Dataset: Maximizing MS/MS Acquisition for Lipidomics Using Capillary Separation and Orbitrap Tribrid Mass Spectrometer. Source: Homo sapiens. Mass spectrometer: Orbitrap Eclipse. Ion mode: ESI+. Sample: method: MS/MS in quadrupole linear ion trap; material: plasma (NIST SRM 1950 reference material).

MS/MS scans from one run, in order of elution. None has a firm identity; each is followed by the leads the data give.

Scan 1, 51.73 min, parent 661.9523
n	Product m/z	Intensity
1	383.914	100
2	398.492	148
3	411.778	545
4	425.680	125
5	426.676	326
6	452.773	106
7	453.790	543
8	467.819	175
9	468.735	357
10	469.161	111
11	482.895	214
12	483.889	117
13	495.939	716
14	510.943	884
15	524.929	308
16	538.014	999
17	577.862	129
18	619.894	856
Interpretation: Likely inorganic or metal-containing ion. (p = 0.65)

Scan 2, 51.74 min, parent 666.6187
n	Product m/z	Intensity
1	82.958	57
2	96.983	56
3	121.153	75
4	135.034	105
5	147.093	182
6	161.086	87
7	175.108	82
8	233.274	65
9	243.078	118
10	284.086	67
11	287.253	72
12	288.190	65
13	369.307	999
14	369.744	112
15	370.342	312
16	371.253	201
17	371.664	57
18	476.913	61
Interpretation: Composition C45H80NO2+; not identified further. A better scan would help confirm this. Some main peaks are unassigned, so the spectrum may be mixed.

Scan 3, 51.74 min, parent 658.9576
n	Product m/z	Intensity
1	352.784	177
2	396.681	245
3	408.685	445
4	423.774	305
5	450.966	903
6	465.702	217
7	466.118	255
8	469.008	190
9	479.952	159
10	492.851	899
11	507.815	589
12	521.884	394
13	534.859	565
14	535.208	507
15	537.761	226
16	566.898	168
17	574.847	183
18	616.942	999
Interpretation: Likely inorganic or metal-containing ion. (p = 0.65)

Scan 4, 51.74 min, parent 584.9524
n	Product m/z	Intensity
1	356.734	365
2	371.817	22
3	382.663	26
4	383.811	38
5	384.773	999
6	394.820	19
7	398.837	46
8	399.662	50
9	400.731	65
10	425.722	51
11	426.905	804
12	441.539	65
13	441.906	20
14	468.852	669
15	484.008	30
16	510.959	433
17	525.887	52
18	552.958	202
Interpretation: Likely inorganic or metal-containing ion. (p = 0.65)

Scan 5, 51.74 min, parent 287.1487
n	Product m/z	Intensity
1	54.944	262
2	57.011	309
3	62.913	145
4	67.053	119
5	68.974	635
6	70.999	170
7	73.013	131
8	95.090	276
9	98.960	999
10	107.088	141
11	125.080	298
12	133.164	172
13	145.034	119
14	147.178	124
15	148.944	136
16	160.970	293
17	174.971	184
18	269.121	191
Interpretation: No confident match or formula.

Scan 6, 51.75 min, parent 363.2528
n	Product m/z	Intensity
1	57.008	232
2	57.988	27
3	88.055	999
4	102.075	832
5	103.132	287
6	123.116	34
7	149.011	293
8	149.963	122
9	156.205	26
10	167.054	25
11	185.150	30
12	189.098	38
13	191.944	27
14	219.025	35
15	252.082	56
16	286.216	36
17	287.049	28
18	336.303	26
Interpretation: Composition C22H35O4+; not identified further. A better scan would help confirm this. Some main peaks are unassigned, so the spectrum may be mixed.

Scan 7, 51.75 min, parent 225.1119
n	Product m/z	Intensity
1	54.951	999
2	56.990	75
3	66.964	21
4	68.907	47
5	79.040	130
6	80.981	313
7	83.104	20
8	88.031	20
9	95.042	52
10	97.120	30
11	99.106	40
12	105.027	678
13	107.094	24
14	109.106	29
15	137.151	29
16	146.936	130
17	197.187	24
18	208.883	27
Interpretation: Composition C12H17O4+; not identified further. A better scan would help confirm this.

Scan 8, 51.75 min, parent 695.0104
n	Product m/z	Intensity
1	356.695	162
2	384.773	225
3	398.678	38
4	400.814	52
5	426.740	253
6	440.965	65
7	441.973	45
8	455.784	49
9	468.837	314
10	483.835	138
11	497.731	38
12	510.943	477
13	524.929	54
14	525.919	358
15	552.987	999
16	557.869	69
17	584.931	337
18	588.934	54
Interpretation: Likely inorganic or metal-containing ion. (p = 0.65)

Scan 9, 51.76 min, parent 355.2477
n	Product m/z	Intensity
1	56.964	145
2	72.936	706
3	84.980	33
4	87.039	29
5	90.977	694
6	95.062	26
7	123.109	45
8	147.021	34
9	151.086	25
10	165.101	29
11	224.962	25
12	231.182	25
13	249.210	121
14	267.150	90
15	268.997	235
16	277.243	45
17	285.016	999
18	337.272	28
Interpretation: Likely siloxane background ion. A better scan would help confirm this. (p = 0.93)

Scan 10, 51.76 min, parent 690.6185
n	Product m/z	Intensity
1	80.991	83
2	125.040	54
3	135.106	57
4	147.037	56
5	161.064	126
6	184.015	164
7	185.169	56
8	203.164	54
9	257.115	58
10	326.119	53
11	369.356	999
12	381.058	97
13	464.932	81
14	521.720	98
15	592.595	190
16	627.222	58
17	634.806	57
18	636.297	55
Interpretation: Tentative composition C47H80NO2+. Some main peaks are unassigned, so the spectrum may be mixed.

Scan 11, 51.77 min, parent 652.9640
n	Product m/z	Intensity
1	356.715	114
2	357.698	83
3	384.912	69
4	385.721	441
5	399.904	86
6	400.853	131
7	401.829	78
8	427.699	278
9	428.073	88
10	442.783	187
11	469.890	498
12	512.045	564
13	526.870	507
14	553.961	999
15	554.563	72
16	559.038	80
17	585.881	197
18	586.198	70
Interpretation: Likely inorganic or metal-containing ion. (p = 0.65)

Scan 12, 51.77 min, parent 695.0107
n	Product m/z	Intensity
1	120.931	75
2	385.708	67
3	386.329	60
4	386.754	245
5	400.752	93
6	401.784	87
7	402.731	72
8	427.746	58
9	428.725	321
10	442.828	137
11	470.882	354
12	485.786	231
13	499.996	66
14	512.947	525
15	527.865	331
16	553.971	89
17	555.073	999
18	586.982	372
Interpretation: Likely inorganic or metal-containing ion. (p = 0.65)

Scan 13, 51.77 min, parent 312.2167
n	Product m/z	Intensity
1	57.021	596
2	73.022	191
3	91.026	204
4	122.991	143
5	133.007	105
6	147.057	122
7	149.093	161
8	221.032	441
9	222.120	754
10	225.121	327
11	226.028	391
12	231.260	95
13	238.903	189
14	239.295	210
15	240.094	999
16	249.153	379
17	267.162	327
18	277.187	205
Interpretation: Tentative composition C17H30NO4+. This ion alone may not settle the call. Some main peaks are unassigned, so the spectrum may be mixed.

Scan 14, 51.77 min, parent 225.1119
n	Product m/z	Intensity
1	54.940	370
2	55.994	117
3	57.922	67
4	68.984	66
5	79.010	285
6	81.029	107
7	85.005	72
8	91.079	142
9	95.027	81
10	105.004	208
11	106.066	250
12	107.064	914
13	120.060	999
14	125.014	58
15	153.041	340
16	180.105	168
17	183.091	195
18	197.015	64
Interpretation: Composition C12H17O4+; not identified further. A better scan would help confirm this. Some main peaks are unassigned, so the spectrum may be mixed.

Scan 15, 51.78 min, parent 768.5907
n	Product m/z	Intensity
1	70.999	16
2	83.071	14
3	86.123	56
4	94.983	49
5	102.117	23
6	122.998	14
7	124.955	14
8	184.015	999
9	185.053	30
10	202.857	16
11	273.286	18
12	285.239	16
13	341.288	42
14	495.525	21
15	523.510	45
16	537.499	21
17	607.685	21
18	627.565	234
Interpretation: Tentative composition C44H83NO7P+. Likely class: Glycerophospholipids. (p = 0.68).
Fragment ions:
- 184.015 C7H7NO3P+

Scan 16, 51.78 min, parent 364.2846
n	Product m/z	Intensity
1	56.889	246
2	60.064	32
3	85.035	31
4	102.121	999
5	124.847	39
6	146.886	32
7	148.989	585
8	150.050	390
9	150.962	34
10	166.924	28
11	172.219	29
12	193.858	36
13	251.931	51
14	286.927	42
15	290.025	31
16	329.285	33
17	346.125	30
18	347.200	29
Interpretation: Tentative composition C22H38NO3+. Some main peaks are unassigned, so the spectrum may be mixed.

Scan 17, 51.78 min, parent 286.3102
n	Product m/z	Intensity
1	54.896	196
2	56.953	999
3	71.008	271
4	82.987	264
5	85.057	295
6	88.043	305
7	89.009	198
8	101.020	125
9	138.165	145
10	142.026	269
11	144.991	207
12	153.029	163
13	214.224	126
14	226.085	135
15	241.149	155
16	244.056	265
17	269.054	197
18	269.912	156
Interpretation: No confident match or formula.

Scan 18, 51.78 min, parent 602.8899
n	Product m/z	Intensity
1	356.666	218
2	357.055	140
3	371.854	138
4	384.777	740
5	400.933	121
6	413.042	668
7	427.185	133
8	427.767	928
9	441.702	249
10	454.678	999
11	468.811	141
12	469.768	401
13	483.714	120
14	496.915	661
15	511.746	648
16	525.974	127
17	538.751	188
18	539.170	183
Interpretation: Likely inorganic or metal-containing ion. (p = 0.65)

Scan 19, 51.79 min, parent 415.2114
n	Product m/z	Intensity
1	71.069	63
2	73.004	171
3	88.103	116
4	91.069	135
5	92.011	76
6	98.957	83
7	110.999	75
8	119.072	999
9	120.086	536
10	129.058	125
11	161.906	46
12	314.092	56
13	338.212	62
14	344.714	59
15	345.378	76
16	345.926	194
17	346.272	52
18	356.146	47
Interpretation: Tentative composition C24H31O6+. A better scan would help confirm this. Some main peaks are unassigned, so the spectrum may be mixed.

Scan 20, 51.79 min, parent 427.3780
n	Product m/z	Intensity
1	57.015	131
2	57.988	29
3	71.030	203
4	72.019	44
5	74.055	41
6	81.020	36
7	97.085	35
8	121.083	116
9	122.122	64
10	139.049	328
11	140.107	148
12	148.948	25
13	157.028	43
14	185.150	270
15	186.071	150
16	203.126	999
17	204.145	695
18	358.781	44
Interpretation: Composition C26H51O4+; not identified further. A better scan would help confirm this. Some main peaks are unassigned, so the spectrum may be mixed.

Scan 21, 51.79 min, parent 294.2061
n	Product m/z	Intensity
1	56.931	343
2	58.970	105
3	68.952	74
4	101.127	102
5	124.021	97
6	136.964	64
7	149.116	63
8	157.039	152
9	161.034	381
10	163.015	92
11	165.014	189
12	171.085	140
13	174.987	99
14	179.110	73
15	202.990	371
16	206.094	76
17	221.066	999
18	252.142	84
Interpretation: Tentative composition C17H28NO3+. Some main peaks are unassigned, so the spectrum may be mixed.

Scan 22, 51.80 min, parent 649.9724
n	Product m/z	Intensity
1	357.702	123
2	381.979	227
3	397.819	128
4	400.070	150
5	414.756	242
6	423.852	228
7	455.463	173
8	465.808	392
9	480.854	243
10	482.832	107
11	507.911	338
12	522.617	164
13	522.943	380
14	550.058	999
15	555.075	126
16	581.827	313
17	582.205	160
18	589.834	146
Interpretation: Likely inorganic or metal-containing ion. (p = 0.65)

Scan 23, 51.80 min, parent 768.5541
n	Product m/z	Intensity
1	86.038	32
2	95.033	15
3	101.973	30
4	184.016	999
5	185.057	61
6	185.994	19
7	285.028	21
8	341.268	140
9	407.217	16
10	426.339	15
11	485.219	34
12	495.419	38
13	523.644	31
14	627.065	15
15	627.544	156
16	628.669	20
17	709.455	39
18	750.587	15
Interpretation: Tentative composition C43H79NO8P+.
Fragment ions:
- 627.544 C38H76O4P+
- 341.268 C20H37O4+
- 185.057 C5H14O5P+
- 184.016 C7H7NO3P+

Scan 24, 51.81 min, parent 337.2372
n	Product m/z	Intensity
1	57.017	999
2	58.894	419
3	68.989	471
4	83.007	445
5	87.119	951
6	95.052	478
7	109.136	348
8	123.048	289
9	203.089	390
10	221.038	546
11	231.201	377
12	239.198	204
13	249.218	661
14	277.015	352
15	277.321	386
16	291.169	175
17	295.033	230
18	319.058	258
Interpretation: Tentative composition C20H33O4+. Some main peaks are unassigned, so the spectrum may be mixed.

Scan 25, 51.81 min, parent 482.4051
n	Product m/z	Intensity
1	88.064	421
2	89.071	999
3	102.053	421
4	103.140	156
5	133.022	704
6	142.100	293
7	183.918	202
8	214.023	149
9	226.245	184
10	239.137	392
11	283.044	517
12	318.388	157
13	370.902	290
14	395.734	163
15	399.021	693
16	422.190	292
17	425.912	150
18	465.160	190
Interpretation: Unassigned.
